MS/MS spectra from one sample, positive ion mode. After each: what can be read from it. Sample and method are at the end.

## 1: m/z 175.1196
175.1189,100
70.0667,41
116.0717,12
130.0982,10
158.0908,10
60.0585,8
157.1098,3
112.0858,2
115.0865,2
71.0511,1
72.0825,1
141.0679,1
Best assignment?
The ion is C6H15N4O2+. A better scan would help confirm this. Retention time: 2.5 min.

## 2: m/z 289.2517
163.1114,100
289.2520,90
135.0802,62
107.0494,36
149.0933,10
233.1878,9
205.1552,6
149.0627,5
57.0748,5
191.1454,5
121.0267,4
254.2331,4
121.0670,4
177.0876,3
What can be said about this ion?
Best ion formula, uncertain: C20H33O+. This ion alone may not settle the call. Retention time: 2.5 min.
Fragment ions: 289.2520 C20H33O+ precursor; 163.1114 C11H15O+; 135.0802 C9H11O+; 107.0494 C7H7O+

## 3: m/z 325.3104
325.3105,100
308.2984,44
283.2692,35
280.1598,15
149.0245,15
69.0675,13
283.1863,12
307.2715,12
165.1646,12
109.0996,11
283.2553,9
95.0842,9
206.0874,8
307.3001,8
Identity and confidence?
Best ion formula, uncertain: C21H41O2+. Retention time: 2.5 min.

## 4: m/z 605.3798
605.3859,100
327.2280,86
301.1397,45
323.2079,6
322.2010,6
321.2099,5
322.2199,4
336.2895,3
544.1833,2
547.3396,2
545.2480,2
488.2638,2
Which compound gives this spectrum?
Candidate ion formulas, none certain: C33H53N2O8+ (78% of fragment height). Retention time: 2.5 min.

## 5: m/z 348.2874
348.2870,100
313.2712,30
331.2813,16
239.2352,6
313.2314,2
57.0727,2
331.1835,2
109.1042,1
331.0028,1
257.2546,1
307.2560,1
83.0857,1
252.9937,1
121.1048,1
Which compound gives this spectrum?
The ion is C20H39NNaO2+. This ion alone may not settle the call. Retention time: 2.5 min.

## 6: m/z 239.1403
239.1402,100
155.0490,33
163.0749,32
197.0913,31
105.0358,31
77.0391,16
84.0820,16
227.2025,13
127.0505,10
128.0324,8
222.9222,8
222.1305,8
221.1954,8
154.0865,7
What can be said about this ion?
By mass alone: 154.0865 C8H12NO2+, 77.0391 C6H5+. Retention time: 2.6 min.

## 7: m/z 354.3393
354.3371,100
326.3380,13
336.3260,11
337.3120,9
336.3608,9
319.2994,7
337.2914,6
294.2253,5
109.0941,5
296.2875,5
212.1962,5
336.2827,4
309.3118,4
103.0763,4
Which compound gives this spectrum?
Neutral losses: NH3 to 337.3120. By mass alone: 103.0763 C5H11O2+. Retention time: 2.6 min.

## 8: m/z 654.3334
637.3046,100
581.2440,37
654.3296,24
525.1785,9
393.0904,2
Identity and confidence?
[M+NH4]+ of C33H50O8P2; best candidate, uncertain: CC(C)(C)c1ccc(OP2(=O)OCC3(CO2)COP(=O)(Oc2ccc(C(C)(C)C)cc2C(C)(C)C)OC3)c(C(C)(C)C)c1. Retention time: 2.6 min.
Ranked candidates for C33H50O8P2 [M+NH4]+: CC(C)(C)c1ccc(OP2(=O)OCC3(CO2)COP(=O)(Oc2ccc(C(C)(C)C)cc2C(C)(C)C)OC3)c(C(C)(C)C)c1 0.63; something else 0.37
Fragment ions: 654.3296 C33H54NO8P2+ precursor; 637.3046 C33H51O8P2+ (loss of NH3); 581.2440 C29H43O8P2+ (loss of C4H11N); 525.1785 C25H35O8P2+

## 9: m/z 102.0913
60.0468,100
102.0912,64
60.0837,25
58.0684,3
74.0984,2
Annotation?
Best ion formula, uncertain: C5H12NO+. Retention time: 2.6 min.

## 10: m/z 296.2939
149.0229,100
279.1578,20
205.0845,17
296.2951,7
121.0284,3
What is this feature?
Best ion formula, uncertain: C19H38NO+. May be an in-source fragment. Much of the strong signal is not assigned to this ion. Retention time: 2.6 min.

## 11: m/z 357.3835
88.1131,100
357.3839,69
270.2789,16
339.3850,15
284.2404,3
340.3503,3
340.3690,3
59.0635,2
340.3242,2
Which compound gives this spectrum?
By mass alone: 88.1131 C5H14N+. Candidate ion formulas, none certain: C22H49N2O+ (46% of fragment height). Retention time: 2.6 min.

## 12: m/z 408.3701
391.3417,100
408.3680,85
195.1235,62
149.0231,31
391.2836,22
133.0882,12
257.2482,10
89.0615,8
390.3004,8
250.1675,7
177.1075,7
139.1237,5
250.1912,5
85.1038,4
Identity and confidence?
Likely formula C22H46O5 ([M+NH4]+, ion C22H50NO5+). A better scan would help confirm this. Retention time: 2.6 min.
Ranked candidates for C22H46O5 [M+NH4]+: 2-[2-[2-(2-tetradecoxyethoxy)ethoxy]ethoxy]ethanol, CCCCCCCCCCCCCCOCCOCCOCCOCCO 0.31; something else 0.69
Fragment ions: 408.3680 C22H50NO5+ precursor; 391.3417 C22H47O5+ (loss of NH3); 195.1235 C8H19O5+

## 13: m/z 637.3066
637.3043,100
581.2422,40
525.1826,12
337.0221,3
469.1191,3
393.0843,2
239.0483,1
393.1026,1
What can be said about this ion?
Best ion formula, uncertain: C33H51O8P2+. This ion alone may not settle the call. Retention time: 2.6 min.
Fragment ions: 637.3043 C33H51O8P2+ precursor; 581.2422 C29H43O8P2+ (loss of C4H8); 525.1826 C25H35O8P2+; 469.1191 C21H27O8P2+; 393.0843 C15H23O8P2+

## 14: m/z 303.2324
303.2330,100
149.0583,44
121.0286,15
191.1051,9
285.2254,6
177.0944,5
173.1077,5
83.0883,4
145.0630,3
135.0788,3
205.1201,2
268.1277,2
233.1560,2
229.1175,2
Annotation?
Best ion formula, uncertain: C20H31O2+. A better scan would help confirm this. Retention time: 2.6 min.

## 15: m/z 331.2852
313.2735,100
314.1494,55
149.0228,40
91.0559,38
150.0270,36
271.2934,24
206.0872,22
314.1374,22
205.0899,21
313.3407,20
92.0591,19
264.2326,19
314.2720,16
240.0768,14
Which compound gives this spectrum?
A weak lead: MG 16:0, C19H38O4, [M+H]+. Retention time: 2.7 min.

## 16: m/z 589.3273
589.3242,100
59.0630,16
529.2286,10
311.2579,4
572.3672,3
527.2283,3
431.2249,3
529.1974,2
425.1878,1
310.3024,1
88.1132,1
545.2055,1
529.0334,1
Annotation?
Best ion formula, uncertain: C35H45N2O6+. This ion alone may not settle the call. Retention time: 2.7 min.

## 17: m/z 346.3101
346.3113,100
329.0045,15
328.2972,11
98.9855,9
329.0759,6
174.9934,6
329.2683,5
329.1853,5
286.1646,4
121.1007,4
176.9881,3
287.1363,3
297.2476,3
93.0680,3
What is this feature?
Best ion formula, uncertain: C23H40NO+. Retention time: 2.7 min.

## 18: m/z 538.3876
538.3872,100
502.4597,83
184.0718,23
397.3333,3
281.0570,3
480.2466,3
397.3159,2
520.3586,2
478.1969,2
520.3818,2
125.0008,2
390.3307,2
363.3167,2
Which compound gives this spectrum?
The ion is C27H57NO7P+. A better scan would help confirm this. Retention time: 2.7 min.

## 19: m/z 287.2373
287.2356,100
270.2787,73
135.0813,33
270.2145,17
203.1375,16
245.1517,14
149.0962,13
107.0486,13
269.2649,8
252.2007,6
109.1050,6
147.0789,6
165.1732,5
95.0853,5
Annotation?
Likely formula C20H30O ([M+H]+, ion C20H31O+). Retention time: 2.7 min.

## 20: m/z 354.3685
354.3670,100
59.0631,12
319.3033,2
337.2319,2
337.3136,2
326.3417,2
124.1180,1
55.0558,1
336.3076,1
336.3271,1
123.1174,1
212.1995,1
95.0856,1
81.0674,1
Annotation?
By mass alone: 123.1174 C9H15+, 95.0856 C7H11+. Retention time: 2.7 min.

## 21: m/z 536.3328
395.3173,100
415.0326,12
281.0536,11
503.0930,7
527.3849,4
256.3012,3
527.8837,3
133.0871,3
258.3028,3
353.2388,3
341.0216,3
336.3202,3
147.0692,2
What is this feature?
The ion is C26H51NO8P+. Likely class: Glycerophospholipids. A better scan would help confirm this. Retention time: 2.8 min.
Fragment ions: 395.3173 C24H43O4+

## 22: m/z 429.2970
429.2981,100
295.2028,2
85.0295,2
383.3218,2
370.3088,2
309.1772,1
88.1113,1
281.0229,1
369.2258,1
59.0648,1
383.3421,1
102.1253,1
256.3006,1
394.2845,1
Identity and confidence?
Best ion formula, uncertain: C25H42NaO4+. This ion alone may not settle the call. Retention time: 2.8 min.

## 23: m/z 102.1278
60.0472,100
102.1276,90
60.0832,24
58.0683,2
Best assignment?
Best ion formula, uncertain: C6H16N+. Retention time: 2.9 min.

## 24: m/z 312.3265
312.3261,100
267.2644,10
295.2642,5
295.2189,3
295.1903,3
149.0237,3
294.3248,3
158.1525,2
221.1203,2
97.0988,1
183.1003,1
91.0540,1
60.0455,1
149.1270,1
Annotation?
Best ion formula, uncertain: C20H42NO+. A better scan would help confirm this. Retention time: 2.9 min.

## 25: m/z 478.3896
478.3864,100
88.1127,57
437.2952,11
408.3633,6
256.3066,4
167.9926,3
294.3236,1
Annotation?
Best ion formula, uncertain: C29H52NO4+. Retention time: 2.9 min.
Fragment ions: 478.3864 C29H52NO4+ precursor; 88.1127 C5H14N+

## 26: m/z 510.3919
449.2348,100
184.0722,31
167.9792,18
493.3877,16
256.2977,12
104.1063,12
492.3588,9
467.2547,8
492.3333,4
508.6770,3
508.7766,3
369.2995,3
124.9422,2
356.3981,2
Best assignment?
The ion is C26H57NO6P+. Retention time: 2.9 min.

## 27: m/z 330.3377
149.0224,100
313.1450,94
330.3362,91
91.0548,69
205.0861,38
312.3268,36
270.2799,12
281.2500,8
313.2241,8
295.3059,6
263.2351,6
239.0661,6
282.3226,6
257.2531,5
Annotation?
Best ion formula, uncertain: C20H44NO2+. Retention time: 2.9 min.

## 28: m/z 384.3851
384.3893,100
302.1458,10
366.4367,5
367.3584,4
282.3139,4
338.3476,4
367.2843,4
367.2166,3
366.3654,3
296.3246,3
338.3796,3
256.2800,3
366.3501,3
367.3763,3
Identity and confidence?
Neutral losses: NH3 to 367.3584, CH2O2 to 338.3796. Retention time: 2.9 min.

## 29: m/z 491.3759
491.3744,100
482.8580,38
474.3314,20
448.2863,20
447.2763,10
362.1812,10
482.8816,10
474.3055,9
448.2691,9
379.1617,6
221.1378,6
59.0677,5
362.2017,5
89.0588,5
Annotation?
By mass alone: 89.0588 C4H9O2+. Retention time: 2.9 min.

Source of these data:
Sample origin: Mus musculus
Study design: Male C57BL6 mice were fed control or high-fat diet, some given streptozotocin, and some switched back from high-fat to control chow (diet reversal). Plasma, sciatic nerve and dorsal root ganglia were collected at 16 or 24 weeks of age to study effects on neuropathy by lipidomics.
Sample: material: sciatic nerve; treatment: high-fat diet, diet reversed to control; strain: C57BL/6; time: 24 weeks of age
Title: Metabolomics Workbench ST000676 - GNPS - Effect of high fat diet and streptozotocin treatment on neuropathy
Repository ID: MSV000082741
